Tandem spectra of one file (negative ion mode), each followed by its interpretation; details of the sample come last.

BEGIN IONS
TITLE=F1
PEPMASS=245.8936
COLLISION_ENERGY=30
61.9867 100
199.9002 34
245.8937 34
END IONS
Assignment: Tentative composition C7H2BrClNO2-. This scan alone may not settle the call. Much of the strong signal is not assigned to this ion. Retention 135 s.

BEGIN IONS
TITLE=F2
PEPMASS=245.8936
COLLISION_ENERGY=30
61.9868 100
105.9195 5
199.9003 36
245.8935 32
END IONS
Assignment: Tentative composition C7H2BrClNO2-. Much of the strong signal is not assigned to this ion. Retention 142 s.

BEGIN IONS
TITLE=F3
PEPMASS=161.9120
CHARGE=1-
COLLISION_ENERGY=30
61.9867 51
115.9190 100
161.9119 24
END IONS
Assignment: Likely inorganic or metal-containing ion. Estimated probability 0.65. Retention 140 s.

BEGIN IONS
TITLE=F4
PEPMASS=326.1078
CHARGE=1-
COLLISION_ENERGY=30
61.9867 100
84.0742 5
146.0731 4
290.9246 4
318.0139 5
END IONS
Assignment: Formula candidates: C11H20NO10- (score 0.36, explains 65%). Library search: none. Retention 132 s.

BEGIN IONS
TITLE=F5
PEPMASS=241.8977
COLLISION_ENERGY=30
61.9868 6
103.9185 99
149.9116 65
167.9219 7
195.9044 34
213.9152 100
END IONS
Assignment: Likely inorganic or metal-containing ion. Estimated probability 0.80. Retention 134 s.

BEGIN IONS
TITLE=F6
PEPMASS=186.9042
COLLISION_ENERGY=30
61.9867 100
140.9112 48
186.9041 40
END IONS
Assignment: Likely inorganic or metal-containing ion. Estimated probability 0.65. Retention 131 s.

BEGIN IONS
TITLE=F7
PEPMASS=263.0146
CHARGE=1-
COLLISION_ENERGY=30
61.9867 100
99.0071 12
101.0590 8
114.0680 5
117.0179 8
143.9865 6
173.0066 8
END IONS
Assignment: Formula candidates: C8H11N2O4S2- (score 0.46, explains 100%). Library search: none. Retention 137 s.

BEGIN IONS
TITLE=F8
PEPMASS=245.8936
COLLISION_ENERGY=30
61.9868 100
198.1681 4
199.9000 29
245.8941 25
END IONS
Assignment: Likely inorganic or metal-containing ion. Estimated probability 0.65. Retention 128 s.

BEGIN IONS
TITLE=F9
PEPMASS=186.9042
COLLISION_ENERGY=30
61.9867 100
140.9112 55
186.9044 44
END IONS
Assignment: Likely inorganic or metal-containing ion. Estimated probability 0.80. Retention 138 s.

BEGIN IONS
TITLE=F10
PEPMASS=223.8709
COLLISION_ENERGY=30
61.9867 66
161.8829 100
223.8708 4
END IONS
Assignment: Likely inorganic or metal-containing ion. Estimated probability 0.65. Retention 129 s.

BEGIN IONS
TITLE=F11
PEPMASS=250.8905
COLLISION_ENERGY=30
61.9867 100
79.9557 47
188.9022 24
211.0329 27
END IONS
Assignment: Likely inorganic or metal-containing ion. Estimated probability 0.80. The spectrum may be mixed. Retention 130 s.

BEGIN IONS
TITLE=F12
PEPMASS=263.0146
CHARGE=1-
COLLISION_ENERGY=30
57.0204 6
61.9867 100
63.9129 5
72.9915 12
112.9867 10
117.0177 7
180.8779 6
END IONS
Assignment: Fragments with one fitting formula: 72.9915 C2HO3-. Formula candidates: C7H7N2O9- (score 0.44, explains 82%); C8H11N2O4S2- (score 0.42, explains 82%). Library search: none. Retention 140 s.

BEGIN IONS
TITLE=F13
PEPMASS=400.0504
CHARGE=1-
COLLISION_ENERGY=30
61.9867 100
277.0339 9 C13H9O7- (C2H5NO5 lost)
END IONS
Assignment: Tentative composition C15H14NO12-. Estimated probability 0.57. Retention 135 s.

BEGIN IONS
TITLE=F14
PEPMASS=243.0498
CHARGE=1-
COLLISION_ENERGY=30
57.0331 40 C3H5O- (C7H6O6 lost)
85.0277 9 C4H5O2- (C6H6O5 lost)
93.0131 8
99.0066 6 C4H3O3- (C6H8O4 lost)
113.0226 49 C5H5O3- (C5H6O4 lost)
129.0176 100 C5H5O4- (C5H6O3 lost)
141.1299 7
222.8956 6
243.0503 7 precursor
END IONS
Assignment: Tentative composition C10H11O7-. Estimated probability 0.68. Retention 127 s.

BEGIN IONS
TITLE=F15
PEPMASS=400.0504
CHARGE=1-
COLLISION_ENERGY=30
61.9868 100
277.0345 10 C13H9O7- (C2H5NO5 lost)
END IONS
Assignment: Tentative composition C15H14NO12-. Estimated probability 0.57. Retention 128 s.

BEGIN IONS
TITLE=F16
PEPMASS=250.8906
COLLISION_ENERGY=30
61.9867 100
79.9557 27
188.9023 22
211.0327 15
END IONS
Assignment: Likely inorganic or metal-containing ion. Estimated probability 0.80. Retention 137 s.

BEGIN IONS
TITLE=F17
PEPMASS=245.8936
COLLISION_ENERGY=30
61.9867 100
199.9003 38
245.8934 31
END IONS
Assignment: Tentative composition C7H2BrClNO2-. This scan alone may not settle the call. Much of the strong signal is not assigned to this ion. Retention 138 s.

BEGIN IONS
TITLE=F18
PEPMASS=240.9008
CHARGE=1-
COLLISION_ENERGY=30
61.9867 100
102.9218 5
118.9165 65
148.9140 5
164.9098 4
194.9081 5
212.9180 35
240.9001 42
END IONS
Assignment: Likely inorganic or metal-containing ion. Estimated probability 0.80. Retention 130 s.

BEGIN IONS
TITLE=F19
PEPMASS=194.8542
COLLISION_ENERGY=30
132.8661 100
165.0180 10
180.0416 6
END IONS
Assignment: Likely inorganic or metal-containing ion. This scan alone may not settle the call. Estimated probability 0.78. Retention 129 s.

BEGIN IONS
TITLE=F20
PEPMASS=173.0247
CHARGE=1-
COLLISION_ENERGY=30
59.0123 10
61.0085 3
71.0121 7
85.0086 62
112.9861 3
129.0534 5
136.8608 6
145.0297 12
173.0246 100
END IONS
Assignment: Mass differences fit CO to 145.0297. Fragments with one fitting formula: 71.0121 C3H3O2-, 59.0123 C2H3O2-. No formula scored well. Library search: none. Retention 143 s.

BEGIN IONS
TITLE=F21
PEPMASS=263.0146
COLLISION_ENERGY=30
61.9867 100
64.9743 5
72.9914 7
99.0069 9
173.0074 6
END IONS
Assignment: Formula candidates: C7H7N2O9- (score 0.56, explains 89%); C8H11N2O4S2- (score 0.11, explains 89%). Under C7H7N2O9-: assigned ions: 173.0074 C6H5O6-, 99.0069 C4H3O3-, 72.9914 C2HO3-. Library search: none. Retention 130 s.

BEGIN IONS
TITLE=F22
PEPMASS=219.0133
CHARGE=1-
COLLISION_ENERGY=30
61.9865 100
71.0119 52 C3H3O2- (C4H4O6 lost)
99.0070 66 C4H3O3- (C3H4O5 lost)
111.0069 68 C5H3O3- (C2H4O5 lost)
129.0173 56 C5H5O4- (C2H2O4 lost)
172.8824 70
END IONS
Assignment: The ion is C7H7O8-. Estimated probability 1.00. Retention 141 s.

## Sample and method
Sample origin: Homo sapiens
Mass spectrometer: Thermo Q Exactive Plus Orbitrap
Sample metadata: material: jejunum lumen supernatant; method: HILIC, negative mode; time: time point 5; factor: Time point 5
Data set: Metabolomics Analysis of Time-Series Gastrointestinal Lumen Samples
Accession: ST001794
